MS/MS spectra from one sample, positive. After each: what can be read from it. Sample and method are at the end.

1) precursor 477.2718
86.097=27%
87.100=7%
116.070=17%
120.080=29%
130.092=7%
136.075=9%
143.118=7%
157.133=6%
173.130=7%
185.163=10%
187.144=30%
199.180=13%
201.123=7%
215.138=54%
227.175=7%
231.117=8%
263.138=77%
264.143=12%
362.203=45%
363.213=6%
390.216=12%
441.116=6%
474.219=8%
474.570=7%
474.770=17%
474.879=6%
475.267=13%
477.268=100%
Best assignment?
Best ion formula, uncertain: C24H37N4O6+. (p = 0.58). Retention time: 186 s.
Peaks:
86.097 = C5H12N+
116.070 = C5H10NO2+
120.080 = C8H10N+
136.075 = C8H10NO+
143.118 = C7H15N2O+
157.133 = C8H17N2O+
185.163 = C10H21N2O+
187.144 = C9H19N2O2+
199.180 = C11H23N2O+
201.123 = C9H17N2O3+
215.138 = C10H19N2O3+
227.175 = C12H23N2O2+
231.117 = C18H15+
263.138 = C14H19N2O3+
477.268 = C24H37N4O6+ precursor

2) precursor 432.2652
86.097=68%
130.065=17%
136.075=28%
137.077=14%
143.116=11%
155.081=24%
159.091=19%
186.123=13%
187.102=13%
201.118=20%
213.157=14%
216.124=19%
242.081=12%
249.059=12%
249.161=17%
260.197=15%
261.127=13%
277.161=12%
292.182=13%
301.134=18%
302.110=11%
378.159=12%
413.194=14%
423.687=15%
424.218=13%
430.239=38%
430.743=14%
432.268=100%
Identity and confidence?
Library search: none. No confident formula. Small ions: 159.091 C10H11N2+, 130.065 C9H8N+, 86.097 C5H12N+. Commonly read as 159.091 (tryptophan immonium), 130.065 (indole methylene), 86.097 (leucine or isoleucine immonium), though other structures fit. Retention time: 186 s.

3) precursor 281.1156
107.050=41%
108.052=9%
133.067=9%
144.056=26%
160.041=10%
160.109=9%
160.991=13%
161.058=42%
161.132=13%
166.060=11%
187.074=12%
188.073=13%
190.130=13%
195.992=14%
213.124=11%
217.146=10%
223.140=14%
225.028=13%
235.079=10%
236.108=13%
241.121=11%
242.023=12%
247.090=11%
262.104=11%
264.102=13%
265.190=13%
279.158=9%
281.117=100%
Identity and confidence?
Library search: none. No confident formula. Small ions: 161.132 C12H17+, 107.050 C7H7O+. Retention time: 195 s.

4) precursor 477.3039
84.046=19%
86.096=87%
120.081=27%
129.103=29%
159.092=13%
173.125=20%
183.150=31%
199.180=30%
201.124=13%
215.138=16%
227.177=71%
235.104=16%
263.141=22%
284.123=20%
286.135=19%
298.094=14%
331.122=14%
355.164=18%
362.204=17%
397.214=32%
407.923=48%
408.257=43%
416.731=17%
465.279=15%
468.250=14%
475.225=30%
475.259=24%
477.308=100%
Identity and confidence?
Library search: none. No confident formula. Small ions: 120.081 C8H10N+, 86.096 C5H12N+. Commonly read as 120.081 (phenylalanine immonium), 86.096 (leucine or isoleucine immonium), though other structures fit. Retention time: 196 s.

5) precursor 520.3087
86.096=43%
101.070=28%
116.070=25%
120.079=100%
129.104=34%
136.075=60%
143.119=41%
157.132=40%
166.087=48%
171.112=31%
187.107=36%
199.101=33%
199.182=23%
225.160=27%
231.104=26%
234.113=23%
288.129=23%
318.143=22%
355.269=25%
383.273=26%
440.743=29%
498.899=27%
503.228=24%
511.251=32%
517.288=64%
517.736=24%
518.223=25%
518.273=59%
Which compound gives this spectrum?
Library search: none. No confident formula. Small ions: 143.119 C7H15N2O+, 116.070 C5H10NO2+, 101.070 C4H9N2O+, 86.096 C5H12N+. Commonly read as 86.096 (leucine or isoleucine immonium), though other structures fit. Retention time: 196 s.

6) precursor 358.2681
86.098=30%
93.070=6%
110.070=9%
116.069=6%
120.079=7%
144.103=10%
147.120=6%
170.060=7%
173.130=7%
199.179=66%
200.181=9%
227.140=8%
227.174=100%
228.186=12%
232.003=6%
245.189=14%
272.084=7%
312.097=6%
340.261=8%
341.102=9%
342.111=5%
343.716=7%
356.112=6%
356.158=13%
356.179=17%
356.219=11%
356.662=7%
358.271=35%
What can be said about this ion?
Likely formula C18H35N3O4 ([M+H]+, ion C18H36N3O4+). This scan alone may not settle the call. (p = 0.91). Retention time: 197 s.
Peaks:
93.070 = C7H9+
170.060 = C11H8NO+ (C7H28N2O3 lost)
199.179 = C11H23N2O+ (C7H13NO3 lost)
227.140 = C11H19N2O3+ (C7H17NO lost)
227.174 = C12H23N2O2+ (C6H13NO2 lost)
228.186 = C17H24+•
245.189 = C17H25O+ (CH11N3O3 lost)
358.271 = C18H36N3O4+ precursor

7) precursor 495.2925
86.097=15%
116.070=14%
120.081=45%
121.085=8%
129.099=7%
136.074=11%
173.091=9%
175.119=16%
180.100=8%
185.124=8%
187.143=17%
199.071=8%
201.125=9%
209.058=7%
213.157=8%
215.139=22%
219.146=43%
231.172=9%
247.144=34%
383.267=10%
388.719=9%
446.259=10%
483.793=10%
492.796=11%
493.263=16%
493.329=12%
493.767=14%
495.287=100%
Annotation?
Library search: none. No confident formula. Small ions: 173.091 C7H13N2O3+, 120.081 C8H10N+, 116.070 C5H10NO2+, 86.097 C5H12N+. Commonly read as 120.081 (phenylalanine immonium), 86.097 (leucine or isoleucine immonium), though other structures fit. Retention time: 198 s.

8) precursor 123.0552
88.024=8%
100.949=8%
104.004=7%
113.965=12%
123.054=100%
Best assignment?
Best ion formula, uncertain: C6H7N2O+. Retention time: 200 s.

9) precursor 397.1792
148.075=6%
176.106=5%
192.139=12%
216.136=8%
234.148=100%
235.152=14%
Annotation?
Best ion formula, uncertain: C19H29N2O5S+. Likely class: Carboxylic acids and derivatives. (p = 0.81). Retention time: 201 s.
Peaks:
148.075 = C9H10NO+
176.106 = C11H14NO+
216.136 = C14H18NO+ (C5H11NO4S lost)
234.148 = C14H20NO2+ (C5H9NO3S lost)

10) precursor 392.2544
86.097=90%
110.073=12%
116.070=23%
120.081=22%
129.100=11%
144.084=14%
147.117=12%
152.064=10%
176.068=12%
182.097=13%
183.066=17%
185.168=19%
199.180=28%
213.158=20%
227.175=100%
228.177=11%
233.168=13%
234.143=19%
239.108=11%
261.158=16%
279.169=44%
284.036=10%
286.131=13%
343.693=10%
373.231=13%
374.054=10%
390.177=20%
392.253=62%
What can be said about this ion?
Best ion formula, uncertain: C21H34N3O4+. (p = 0.61). Retention time: 203 s.
Possible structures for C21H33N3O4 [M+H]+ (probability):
Leu-Leu-Phe, CC(C)CC(N)C(=O)NC(CC(C)C)C(=O)NC(Cc1ccccc1)C(=O)O 0.14
Ile-Phe-Leu, CCC(C)C(N)C(=O)NC(Cc1ccccc1)C(=O)NC(CC(C)C)C(=O)O 0.07
Leu-Phe-Leu, CC(C)CC(N)C(=O)NC(Cc1ccccc1)C(=O)NC(CC(C)C)C(=O)O 0.06
Ile-Leu-Phe, CCC(C)C(N)C(=O)NC(CC(C)C)C(=O)NC(Cc1ccccc1)C(=O)O 0.05
Leu-Ile-Phe, CCC(C)C(NC(=O)C(N)CC(C)C)C(=O)NC(Cc1ccccc1)C(=O)O 0.05
other 0.63
Peaks:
86.097 = C5H12N+
116.070 = C5H10NO2+
120.081 = C8H10N+
147.117 = C11H15+
182.097 = C13H12N+
183.066 = C9H11O4+
199.180 = C11H23N2O+ (C10H11NO3 lost)
227.175 = C12H23N2O2+ (C9H11NO2 lost)
234.143 = C9H20N3O4+ (C12H14 lost)
261.158 = C15H21N2O2+ (C6H13NO2 lost)
279.169 = C15H23N2O3+ (C6H11NO lost)
392.253 = C21H34N3O4+ precursor

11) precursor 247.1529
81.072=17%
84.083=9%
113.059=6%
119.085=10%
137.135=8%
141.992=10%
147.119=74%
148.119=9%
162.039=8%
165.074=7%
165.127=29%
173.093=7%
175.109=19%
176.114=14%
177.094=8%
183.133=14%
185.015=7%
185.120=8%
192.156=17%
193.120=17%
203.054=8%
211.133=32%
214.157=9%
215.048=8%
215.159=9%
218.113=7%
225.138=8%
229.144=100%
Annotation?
Likely formula C12H22O5 ([M+H]+, ion C12H23O5+). Retention time: 204 s.

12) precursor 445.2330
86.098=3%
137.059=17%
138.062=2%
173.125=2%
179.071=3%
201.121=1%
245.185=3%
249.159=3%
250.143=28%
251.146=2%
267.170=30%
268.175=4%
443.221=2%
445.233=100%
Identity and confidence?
Tentatively JBIR-94, COc1cc(CCC(=O)NCCCCNC(=O)CCc2ccc(O)c(OC)c2)ccc1O (C24H32N2O6, [M+H]+). Likely class: Phenols. (p = 0.64). Retention time: 206 s.
Possible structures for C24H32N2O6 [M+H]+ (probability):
JBIR-94, COc1cc(CCC(=O)NCCCCNC(=O)CCc2ccc(O)c(OC)c2)ccc1O 0.64
other 0.36
Peaks:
137.059 = C8H9O2+
179.071 = C10H11O3+
245.185 = C12H25N2O3+
249.159 = C14H21N2O2+ (C10H12O4 lost)
250.143 = C14H20NO3+ (C10H13NO3 lost)
267.170 = C14H23N2O3+ (C10H10O3 lost)
445.233 = C24H33N2O6+ precursor

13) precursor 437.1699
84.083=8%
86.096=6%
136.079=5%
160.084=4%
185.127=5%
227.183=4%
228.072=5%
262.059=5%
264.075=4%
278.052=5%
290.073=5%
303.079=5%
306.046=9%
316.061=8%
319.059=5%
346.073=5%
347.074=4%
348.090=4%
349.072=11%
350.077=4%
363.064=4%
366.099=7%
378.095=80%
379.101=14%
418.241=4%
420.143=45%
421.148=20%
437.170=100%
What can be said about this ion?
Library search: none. Ranked ion formulas (unconfirmed): C16H29N4O8S+, score 0.30. Losses from the precursor: NH3 to 420.143, C3H9N to 378.095. Small ions: 86.096 C5H12N+. Retention time: 208 s.

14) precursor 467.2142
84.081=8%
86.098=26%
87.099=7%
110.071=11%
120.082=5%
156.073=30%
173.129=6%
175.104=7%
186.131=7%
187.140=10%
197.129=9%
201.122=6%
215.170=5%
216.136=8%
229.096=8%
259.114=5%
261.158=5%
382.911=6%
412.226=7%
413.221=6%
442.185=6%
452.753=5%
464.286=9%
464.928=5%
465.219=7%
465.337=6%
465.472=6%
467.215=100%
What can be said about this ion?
Best ion formula, uncertain: C24H32N2NaO6+. Another ion of the same compound would help confirm this. Retention time: 208 s.

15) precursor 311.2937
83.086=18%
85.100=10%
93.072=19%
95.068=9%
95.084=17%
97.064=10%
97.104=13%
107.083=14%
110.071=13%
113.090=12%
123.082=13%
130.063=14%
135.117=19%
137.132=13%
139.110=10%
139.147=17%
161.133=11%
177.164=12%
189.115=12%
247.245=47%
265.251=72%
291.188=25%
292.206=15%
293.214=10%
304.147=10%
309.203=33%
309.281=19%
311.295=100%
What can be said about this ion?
Likely formula C20H38O2 ([M+H]+, ion C20H39O2+). Retention time: 212 s.

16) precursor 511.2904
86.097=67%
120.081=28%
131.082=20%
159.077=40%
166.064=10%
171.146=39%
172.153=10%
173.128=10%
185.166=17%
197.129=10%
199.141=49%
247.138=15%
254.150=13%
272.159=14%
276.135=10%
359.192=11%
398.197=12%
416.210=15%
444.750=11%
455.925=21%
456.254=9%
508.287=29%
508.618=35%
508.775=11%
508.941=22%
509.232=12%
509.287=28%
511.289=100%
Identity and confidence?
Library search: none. No confident formula. Small ions: 120.081 C8H10N+. Commonly read as 120.081 (phenylalanine immonium), though other structures fit. Retention time: 212 s.

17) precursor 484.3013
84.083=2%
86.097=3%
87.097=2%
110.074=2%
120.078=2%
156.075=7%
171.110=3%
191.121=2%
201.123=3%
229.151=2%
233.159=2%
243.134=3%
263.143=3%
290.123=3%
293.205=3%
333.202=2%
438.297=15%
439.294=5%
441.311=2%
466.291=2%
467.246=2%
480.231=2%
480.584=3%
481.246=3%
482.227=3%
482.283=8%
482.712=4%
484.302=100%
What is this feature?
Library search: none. No confident formula. Losses from the precursor: H2O to 466.291, CH2O2 to 438.297. Small ions: 86.097 C5H12N+. Commonly read as 86.097 (leucine or isoleucine immonium), though other structures fit. Retention time: 214 s.

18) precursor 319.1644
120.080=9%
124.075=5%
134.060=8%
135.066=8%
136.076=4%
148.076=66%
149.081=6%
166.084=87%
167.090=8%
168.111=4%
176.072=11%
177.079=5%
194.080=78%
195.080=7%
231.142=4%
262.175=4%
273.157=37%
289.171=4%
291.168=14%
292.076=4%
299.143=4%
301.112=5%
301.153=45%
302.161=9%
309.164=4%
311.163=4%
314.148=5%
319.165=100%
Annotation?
Likely formula C17H22N2O4 ([M+H]+, ion C17H23N2O4+). (p = 0.93). Retention time: 216 s.
Peaks:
120.080 = C8H10N+ (C9H13NO4 lost)
124.075 = C7H10NO+ (C10H13NO3 lost)
134.060 = C8H8NO+ (C9H15NO3 lost)
136.076 = C8H10NO+ (C9H13NO3 lost)
148.076 = C9H10NO+ (C8H13NO3 lost)
194.080 = C10H12NO3+ (C7H11NO lost)
195.080 = C14H11O+ (C3H12N2O3 lost)
273.157 = C16H21N2O2+ (CH2O2 lost)
291.168 = C16H23N2O3+ (CO lost)
301.153 = C17H21N2O3+ (H2O lost)
302.161 = C17H22N2O3+•
319.165 = C17H23N2O4+ precursor

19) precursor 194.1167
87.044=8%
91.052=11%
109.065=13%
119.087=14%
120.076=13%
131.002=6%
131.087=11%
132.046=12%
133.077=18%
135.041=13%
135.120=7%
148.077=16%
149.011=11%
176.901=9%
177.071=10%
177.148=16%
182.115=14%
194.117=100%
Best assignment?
Best ion formula, uncertain: C11H16NO2+. Retention time: 220 s.

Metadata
Source: Mus musculus
Mass spectrometer: maXis
Extract: ethanol-water (9:1)
Material: feces
Antibiotics: none
Method: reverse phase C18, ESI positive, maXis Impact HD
Treatment: normal chow diet
Time: 6 months
Strain: C57Bl/6
Genotype: wild type
Health: NASH, lean
Study: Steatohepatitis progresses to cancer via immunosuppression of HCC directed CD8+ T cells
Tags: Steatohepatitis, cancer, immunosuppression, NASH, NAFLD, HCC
